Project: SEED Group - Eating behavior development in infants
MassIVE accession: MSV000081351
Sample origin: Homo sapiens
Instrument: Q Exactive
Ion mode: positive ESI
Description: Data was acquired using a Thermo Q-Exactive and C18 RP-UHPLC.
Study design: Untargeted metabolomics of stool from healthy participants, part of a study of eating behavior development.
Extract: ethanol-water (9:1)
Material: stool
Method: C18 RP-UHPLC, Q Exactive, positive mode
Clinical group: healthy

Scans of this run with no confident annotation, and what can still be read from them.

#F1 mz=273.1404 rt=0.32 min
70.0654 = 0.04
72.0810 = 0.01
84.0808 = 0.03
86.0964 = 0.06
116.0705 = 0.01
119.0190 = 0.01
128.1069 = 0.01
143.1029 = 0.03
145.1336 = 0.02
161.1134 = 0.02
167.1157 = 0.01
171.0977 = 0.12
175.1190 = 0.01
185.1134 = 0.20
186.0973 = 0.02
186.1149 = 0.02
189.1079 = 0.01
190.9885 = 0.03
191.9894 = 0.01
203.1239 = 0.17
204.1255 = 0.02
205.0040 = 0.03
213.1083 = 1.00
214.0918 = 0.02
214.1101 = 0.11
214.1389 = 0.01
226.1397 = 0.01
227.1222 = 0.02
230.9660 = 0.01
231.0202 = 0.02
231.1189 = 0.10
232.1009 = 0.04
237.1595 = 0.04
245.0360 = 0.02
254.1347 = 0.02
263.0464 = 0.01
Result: Best ion formula, uncertain: C10H22N2NaO5+. This ion alone may not settle the call.

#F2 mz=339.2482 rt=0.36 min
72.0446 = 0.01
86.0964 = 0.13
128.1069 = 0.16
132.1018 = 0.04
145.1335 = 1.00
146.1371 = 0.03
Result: Candidate ion formulas, none certain: C15H35N2O6+ (score 0.33, explains 92%). Small ions: 145.1335 C7H17N2O+, 128.1069 C7H14NO+, 86.0964 C5H12N+.

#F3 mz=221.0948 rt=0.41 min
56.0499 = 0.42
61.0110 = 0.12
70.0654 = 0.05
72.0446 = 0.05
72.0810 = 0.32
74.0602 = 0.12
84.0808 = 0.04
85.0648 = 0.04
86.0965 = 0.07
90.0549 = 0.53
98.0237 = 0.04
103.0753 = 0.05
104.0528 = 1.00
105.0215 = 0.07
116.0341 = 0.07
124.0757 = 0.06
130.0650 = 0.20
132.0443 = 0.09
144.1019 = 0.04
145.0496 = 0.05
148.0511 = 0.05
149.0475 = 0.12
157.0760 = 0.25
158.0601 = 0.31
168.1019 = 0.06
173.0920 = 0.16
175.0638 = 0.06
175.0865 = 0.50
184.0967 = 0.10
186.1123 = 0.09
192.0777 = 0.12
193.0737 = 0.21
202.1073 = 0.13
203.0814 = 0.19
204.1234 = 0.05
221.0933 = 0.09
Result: Ion C8H17N2O3S+, likely [M+H]+ of C8H16N2O3S; structure open. Likely class: Carboxylic acids and derivatives.
Assigned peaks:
56.0499 C3H6N+
61.0110 C2H5S+
70.0654 C4H8N+
72.0446 C3H6NO+
72.0810 C4H10N+
74.0602 C3H8NO+
85.0648 C5H9O+
86.0965 C5H12N+
90.0549 C3H8NO2+
98.0237 C4H4NO2+
103.0753 C5H11O2+
104.0528 C4H10NS+
116.0341 C4H6NO3+
124.0757 C7H10NO+
144.1019 C7H14NO2+
173.0920 C7H13N2O3+
221.0933 precursor
Candidates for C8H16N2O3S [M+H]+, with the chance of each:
H-Met-Ala-OH, CSCCC(N)C(=O)NC(C)C(=O)O 0.14
Alanyl-methionine, CSCCC(NC(=O)C(C)N)C(=O)O 0.12
not listed 0.74

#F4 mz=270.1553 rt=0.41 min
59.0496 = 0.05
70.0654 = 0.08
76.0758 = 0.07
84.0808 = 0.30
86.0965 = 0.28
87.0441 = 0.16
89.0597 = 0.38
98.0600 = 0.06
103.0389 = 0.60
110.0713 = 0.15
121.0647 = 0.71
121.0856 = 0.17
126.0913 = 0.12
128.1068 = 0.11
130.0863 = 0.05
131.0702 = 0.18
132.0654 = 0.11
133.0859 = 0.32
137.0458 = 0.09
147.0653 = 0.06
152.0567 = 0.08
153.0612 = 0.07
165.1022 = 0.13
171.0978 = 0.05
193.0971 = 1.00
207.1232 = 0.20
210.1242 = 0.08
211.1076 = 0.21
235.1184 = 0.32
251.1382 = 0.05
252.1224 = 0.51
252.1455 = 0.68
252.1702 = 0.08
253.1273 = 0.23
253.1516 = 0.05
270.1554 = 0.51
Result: Ion C11H20N5O3+, likely [M+H]+ of C11H19N5O3; structure open.
Assigned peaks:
59.0496 C3H7O+
70.0654 C4H8N+
76.0758 C3H10NO+
84.0808 C5H10N+
86.0965 C5H12N+
87.0441 C4H7O2+
98.0600 C5H8NO+
103.0389 C4H7O3+
110.0713 C5H8N3+
121.0647 C8H9O+
121.0856 C5H13O3+
126.0913 C7H12NO+
128.1068 C7H14NO+
130.0863 C6H12NO2+
131.0702 C6H11O3+
132.0654 C5H10NO3+
137.0458 C5H5N4O+
152.0567 C5H6N5O+
165.1022 C9H13N2O+
193.0971 C10H13N2O2+
207.1232 C10H15N4O+
210.1242 C10H16N3O2+
211.1076 C10H15N2O3+
235.1184 C11H15N4O2+
252.1224 C11H16N4O3+•
252.1455 C11H18N5O2+
270.1554 precursor

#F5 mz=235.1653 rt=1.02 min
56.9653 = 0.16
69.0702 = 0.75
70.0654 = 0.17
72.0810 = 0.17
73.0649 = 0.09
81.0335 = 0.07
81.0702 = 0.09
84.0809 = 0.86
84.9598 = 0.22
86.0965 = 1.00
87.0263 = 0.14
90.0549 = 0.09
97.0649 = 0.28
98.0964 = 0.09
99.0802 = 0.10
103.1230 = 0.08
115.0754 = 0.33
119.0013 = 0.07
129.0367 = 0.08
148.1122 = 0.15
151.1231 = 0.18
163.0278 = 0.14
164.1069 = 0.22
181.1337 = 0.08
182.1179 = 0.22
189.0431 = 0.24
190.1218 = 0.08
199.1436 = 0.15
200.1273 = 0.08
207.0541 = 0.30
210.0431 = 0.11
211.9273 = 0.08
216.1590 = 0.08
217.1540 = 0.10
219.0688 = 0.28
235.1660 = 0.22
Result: Best ion formula, uncertain: C10H23N2O4+.
Assigned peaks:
69.0702 C5H9+
70.0654 C4H8N+
72.0810 C4H10N+
73.0649 C4H9O+
81.0335 C5H5O+
81.0702 C6H9+
84.0809 C5H10N+
86.0965 C5H12N+
90.0549 C3H8NO2+
97.0649 C6H9O+
98.0964 C6H12N+
99.0802 C6H11O+
103.1230 C5H15N2+
115.0754 C6H11O2+
151.1231 C9H15N2+
164.1069 C10H14NO+
181.1337 C10H17N2O+
182.1179 C10H16NO2+
199.1436 C10H19N2O2+
200.1273 C10H18NO3+
217.1540 C10H21N2O3+
235.1660 precursor

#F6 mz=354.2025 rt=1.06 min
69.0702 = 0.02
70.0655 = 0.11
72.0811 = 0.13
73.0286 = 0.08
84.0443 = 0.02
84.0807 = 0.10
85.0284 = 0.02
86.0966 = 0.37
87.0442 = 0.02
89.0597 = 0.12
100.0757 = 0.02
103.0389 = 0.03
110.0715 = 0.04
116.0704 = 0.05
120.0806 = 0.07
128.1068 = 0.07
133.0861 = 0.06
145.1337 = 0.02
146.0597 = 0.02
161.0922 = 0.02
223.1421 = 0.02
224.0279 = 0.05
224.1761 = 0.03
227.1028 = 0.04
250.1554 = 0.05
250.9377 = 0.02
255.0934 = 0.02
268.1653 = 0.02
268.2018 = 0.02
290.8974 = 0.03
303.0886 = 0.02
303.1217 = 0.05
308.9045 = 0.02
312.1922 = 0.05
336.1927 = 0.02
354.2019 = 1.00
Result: Candidate ion formulas, none certain: C17H28N3O5+ (score 0.77, explains 89%). The first would be C17H27N3O5 as [M+H]+. If C17H28N3O5+: fragments: 336.1927 C17H26N3O4+, 312.1922 C15H26N3O4+, 268.2018 C14H26N3O2+, 268.1653 C13H22N3O3+, 250.1554 C13H20N3O2+, 227.1028 C10H15N2O4+, 224.1761 C12H22N3O+, 161.0922 C6H13N2O3+, 146.0597 C9H8NO+, 145.1337 C7H17N2O+, 128.1068 C7H14NO+, 120.0806 C8H10N+, 116.0704 C5H10NO2+, 110.0715 C5H8N3+, 103.0389 C4H7O3+, 100.0757 C5H10NO+, 87.0442 C4H7O2+, 86.0966 C5H12N+, 85.0284 C4H5O2+, 84.0807 C5H10N+, 84.0443 C4H6NO+, 73.0286 C3H5O2+, 72.0811 C4H10N+, 70.0655 C4H8N+, 69.0702 C5H9+. Losses from the precursor: C2H2O to 312.1922.

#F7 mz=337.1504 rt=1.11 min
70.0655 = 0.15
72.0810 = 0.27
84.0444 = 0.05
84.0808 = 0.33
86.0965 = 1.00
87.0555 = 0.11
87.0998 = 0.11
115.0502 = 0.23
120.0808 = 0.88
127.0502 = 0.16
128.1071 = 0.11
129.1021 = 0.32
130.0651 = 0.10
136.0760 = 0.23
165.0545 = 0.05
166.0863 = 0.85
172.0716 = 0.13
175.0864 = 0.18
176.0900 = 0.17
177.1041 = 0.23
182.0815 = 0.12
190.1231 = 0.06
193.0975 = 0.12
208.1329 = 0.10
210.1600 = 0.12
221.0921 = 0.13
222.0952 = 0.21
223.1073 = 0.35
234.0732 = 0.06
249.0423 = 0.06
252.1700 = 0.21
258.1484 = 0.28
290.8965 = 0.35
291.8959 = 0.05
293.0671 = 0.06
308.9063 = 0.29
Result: Best ion formula, uncertain: C15H21N4O5+.
Assigned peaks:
70.0655 C4H8N+
72.0810 C4H10N+
84.0444 C4H6NO+
84.0808 C5H10N+
86.0965 C5H12N+
87.0555 C3H7N2O+
115.0502 C4H7N2O2+
120.0808 C8H10N+
127.0502 C5H7N2O2+
128.1071 C7H14NO+
129.1021 C6H13N2O+
130.0651 C9H8N+
136.0760 C8H10NO+
165.0545 C9H9O3+
166.0863 C9H12NO2+
172.0716 C6H10N3O3+
175.0864 C10H11N2O+
182.0815 C9H12NO3+
190.1231 C12H16NO+
193.0975 C10H13N2O2+
208.1329 C12H18NO2+
221.0921 C11H13N2O3+
223.1073 C11H15N2O3+
258.1484 C14H18N4O+•
Candidates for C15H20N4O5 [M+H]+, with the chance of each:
Asn-Gly-Phe, NC(=O)CC(N)C(=O)NCC(=O)NC(Cc1ccccc1)C(=O)O 0.21
NCC(=O)NCC(=O)NC(Cc1ccccc1)C(=O)NCC(=O)O 0.06
Gly-Asn-Phe, NCC(=O)NC(CC(N)=O)C(=O)NC(Cc1ccccc1)C(=O)O 0.04
NCC(=O)NCC(=O)NCC(=O)NC(Cc1ccccc1)C(=O)O (in silico) 0.04
not listed 0.65

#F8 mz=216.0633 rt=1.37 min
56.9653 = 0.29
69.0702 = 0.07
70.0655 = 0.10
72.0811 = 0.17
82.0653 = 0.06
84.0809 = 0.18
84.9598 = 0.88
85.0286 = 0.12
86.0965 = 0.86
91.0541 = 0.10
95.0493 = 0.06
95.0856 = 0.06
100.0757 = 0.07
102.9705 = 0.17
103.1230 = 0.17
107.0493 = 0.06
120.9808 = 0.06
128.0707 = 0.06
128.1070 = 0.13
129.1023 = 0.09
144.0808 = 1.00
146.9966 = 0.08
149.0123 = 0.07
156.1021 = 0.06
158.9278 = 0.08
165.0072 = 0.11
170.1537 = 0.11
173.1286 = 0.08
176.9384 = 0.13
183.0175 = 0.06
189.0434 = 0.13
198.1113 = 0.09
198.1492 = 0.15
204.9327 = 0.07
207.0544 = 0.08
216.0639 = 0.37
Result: Best ion formula, uncertain: C10H11NNaO3+. This ion alone may not settle the call.

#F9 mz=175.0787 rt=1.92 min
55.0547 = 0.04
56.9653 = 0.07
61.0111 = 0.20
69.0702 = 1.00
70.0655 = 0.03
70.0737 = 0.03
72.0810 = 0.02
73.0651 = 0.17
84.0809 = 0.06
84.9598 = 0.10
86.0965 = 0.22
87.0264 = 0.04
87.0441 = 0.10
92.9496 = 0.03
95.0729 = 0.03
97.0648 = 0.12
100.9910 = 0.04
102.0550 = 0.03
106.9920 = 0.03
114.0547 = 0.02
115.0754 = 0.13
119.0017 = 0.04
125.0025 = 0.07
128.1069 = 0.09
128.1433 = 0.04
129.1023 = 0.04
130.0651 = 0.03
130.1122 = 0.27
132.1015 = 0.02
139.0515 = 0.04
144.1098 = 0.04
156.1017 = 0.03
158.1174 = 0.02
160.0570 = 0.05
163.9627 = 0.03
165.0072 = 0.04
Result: Small ions: 115.0754 C6H11O2+, 97.0648 C6H9O+, 87.0441 C4H7O2+, 73.0651 C4H9O+, 69.0702 C5H9+.

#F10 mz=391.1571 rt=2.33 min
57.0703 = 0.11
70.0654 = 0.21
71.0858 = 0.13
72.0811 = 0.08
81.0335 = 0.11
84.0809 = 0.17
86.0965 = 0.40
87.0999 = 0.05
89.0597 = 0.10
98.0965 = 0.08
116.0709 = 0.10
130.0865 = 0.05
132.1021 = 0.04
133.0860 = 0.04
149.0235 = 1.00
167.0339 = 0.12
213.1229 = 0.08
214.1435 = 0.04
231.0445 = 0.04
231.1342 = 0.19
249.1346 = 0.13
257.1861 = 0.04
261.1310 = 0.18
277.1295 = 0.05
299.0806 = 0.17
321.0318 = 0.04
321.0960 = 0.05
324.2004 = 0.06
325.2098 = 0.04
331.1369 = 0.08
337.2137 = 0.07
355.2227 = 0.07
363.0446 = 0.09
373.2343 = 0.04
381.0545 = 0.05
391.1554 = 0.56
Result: Small ions: 116.0709 C5H10NO2+, 98.0965 C6H12N+, 89.0597 C4H9O2+, 86.0965 C5H12N+, 84.0809 C5H10N+, 81.0335 C5H5O+, 72.0811 C4H10N+, 71.0858 C5H11+, 70.0654 C4H8N+, 57.0703 C4H9+. Often a marker: 86.0965 (leucine or isoleucine immonium), 84.0809 (lysine or pipecolate immonium), 70.0654 (proline immonium); isomers are possible.

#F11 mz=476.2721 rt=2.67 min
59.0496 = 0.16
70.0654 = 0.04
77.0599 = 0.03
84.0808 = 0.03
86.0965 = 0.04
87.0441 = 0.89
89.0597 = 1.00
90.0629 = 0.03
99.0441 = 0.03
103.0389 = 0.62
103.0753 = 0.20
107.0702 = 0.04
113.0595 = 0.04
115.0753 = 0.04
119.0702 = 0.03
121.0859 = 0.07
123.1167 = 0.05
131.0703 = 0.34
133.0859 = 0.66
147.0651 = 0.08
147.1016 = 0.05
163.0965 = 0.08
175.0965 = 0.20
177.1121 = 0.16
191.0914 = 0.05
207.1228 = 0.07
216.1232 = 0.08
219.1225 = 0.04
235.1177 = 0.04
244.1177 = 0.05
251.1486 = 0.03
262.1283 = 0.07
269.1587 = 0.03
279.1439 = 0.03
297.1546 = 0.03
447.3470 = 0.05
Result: Ion C19H42NO12+, likely [M+NH4]+ of C19H38O12; structure open.
Assigned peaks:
59.0496 C3H7O+
87.0441 C4H7O2+
89.0597 C4H9O2+
103.0389 C4H7O3+
103.0753 C5H11O2+
107.0702 C4H11O3+
113.0595 C6H9O2+
115.0753 C6H11O2+
121.0859 C5H13O3+
123.1167 C9H15+
131.0703 C6H11O3+
147.0651 C6H11O4+
147.1016 C7H15O3+
163.0965 C7H15O4+
175.0965 C8H15O4+
177.1121 C8H17O4+
191.0914 C8H15O5+
207.1228 C9H19O5+
216.1232 C10H18NO4+
244.1177 C11H18NO5+

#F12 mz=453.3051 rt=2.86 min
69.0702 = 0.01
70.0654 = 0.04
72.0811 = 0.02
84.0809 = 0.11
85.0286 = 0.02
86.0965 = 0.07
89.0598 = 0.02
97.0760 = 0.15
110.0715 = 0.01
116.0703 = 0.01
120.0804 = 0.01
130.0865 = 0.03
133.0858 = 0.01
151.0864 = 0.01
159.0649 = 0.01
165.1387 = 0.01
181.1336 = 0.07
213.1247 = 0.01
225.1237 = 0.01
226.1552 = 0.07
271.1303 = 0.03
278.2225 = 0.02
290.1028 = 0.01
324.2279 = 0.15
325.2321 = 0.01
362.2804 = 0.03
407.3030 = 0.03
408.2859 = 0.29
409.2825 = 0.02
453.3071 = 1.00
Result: Candidate ion formulas, none certain: C23H41N4O5+ (score 0.24, explains 94%). Small ions: 130.0865 C6H12NO2+, 97.0760 C5H9N2+, 89.0598 C4H9O2+, 86.0965 C5H12N+, 85.0286 C4H5O2+, 84.0809 C5H10N+, 72.0811 C4H10N+, 70.0654 C4H8N+. Often a marker: 86.0965 (leucine or isoleucine immonium), 84.0809 (lysine or pipecolate immonium); isomers are possible.

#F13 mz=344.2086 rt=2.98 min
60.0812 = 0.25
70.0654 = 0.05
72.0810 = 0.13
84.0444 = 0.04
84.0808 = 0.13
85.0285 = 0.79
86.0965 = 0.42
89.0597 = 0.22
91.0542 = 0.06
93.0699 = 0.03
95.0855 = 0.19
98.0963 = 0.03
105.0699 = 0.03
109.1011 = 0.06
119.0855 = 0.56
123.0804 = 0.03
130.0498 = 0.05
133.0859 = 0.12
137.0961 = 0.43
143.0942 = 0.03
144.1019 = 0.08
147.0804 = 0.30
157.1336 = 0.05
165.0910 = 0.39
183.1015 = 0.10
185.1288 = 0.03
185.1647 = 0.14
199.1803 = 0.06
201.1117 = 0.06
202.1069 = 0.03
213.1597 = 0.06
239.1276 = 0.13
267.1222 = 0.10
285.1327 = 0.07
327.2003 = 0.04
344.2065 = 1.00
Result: Ion C17H30NO6+, likely [M+H]+ of C17H29NO6; structure open.
Assigned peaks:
60.0812 C3H10N+
70.0654 C4H8N+
72.0810 C4H10N+
84.0444 C4H6NO+
84.0808 C5H10N+
85.0285 C4H5O2+
86.0965 C5H12N+
89.0597 C4H9O2+
91.0542 C7H7+
93.0699 C7H9+
95.0855 C7H11+
98.0963 C6H12N+
109.1011 C8H13+
119.0855 C9H11+
123.0804 C8H11O+
130.0498 C5H8NO3+
137.0961 C9H13O+
144.1019 C7H14NO2+
147.0804 C10H11O+
165.0910 C10H13O2+
183.1015 C10H15O3+
201.1117 C10H17O4+
239.1276 C13H19O4+
267.1222 C14H19O5+
285.1327 C14H21O6+
344.2065 precursor

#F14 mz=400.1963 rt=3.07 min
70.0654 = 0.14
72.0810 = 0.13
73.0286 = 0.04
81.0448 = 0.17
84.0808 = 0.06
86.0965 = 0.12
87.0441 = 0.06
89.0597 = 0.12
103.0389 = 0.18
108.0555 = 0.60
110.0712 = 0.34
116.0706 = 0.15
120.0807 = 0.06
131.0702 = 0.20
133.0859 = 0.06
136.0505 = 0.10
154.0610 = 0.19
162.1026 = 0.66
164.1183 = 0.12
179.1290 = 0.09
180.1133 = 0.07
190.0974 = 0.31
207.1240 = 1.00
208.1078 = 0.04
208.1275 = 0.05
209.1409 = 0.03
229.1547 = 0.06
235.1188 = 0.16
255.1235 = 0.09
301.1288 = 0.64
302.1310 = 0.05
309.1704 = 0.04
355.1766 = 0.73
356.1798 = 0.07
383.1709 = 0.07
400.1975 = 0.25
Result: Best ion formula, uncertain: C20H26N5O4+.
Assigned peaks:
70.0654 C4H8N+
72.0810 C4H10N+
81.0448 C4H5N2+
84.0808 C5H10N+
86.0965 C5H12N+
87.0441 C4H7O2+
103.0389 C4H7O3+
108.0555 C5H6N3+
110.0712 C5H8N3+
116.0706 C5H10NO2+
120.0807 C8H10N+
131.0702 C6H11O3+
136.0505 C6H6N3O+
154.0610 C6H8N3O2+
162.1026 C9H12N3+
164.1183 C9H14N3+
179.1290 C9H15N4+
180.1133 C9H14N3O+
190.0974 C10H12N3O+
207.1240 C10H15N4O+
229.1547 C11H21N2O3+
235.1188 C11H15N4O2+
255.1235 C14H15N4O+
301.1288 C15H17N4O3+
355.1766 C19H23N4O3+
383.1709 C20H23N4O4+
400.1975 precursor
Candidates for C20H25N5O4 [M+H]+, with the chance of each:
NC(Cc1cnc[nH]1)C(=O)N1CCCC1C(=O)NC(Cc1ccccc1)C(=O)O 0.38
O=C(O)C(Cc1ccccc1)NC(=O)C(Cc1cnc[nH]1)NC(=O)C1CCCN1 0.08
not listed 0.54

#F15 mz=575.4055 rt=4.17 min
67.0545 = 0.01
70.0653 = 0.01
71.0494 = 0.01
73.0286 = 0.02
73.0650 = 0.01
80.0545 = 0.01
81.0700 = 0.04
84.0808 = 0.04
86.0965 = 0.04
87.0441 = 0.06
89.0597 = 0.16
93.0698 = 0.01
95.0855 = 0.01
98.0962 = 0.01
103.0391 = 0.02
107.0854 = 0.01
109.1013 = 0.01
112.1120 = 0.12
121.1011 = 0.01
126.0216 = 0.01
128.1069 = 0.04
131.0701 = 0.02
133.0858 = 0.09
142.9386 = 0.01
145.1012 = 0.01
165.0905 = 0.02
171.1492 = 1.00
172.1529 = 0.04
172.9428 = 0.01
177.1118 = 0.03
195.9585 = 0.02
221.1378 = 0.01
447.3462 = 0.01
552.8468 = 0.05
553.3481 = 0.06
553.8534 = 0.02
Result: Candidate ion formulas, none certain: C33H55N2O6+ (score 0.30, explains 78%). Small ions: 112.1120 C7H14N+, 89.0597 C4H9O2+, 87.0441 C4H7O2+. Often a marker: 89.0597 (polyethylene glycol unit); isomers are possible.

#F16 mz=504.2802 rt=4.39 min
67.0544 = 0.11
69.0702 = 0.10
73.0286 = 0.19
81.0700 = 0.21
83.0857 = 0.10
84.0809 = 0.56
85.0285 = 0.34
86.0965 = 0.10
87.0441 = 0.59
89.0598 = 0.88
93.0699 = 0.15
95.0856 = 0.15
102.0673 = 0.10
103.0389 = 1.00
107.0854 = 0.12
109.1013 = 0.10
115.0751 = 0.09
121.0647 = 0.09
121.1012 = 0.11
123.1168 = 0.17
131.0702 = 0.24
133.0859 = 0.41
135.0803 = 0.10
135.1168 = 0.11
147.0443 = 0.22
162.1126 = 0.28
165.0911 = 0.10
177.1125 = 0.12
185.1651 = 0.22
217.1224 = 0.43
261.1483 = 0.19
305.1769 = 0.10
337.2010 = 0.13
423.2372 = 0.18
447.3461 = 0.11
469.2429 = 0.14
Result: Best ion formula, uncertain: C24H42NO10+.
Assigned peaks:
67.0544 C5H7+
69.0702 C5H9+
73.0286 C3H5O2+
81.0700 C6H9+
83.0857 C6H11+
84.0809 C5H10N+
85.0285 C4H5O2+
86.0965 C5H12N+
87.0441 C4H7O2+
89.0598 C4H9O2+
93.0699 C7H9+
95.0856 C7H11+
103.0389 C4H7O3+
107.0854 C8H11+
109.1013 C8H13+
115.0751 C6H11O2+
121.0647 C8H9O+
121.1012 C9H13+
123.1168 C9H15+
131.0702 C6H11O3+
135.0803 C9H11O+
135.1168 C10H15+
147.0443 C9H7O2+
162.1126 C7H16NO3+
165.0911 C10H13O2+
177.1125 C8H17O4+
217.1224 C14H17O2+
261.1483 C16H21O3+
337.2010 C19H29O5+
423.2372 C23H35O7+
469.2429 C24H37O9+
Candidates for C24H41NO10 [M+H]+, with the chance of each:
Mycalamide A, C=C1CC(OC)(C(O)C(=O)NC2OCOC3C2OC(CC(O)CO)C(C)(C)C3OC)OC(C)C1C 0.32
CC12CC3CC(C)(C1)CC(NC1OC(CO)C(OC4OC(CO)C(O)C(O)C4O)C(O)C1O)(C3)C2 0.03
not listed 0.65
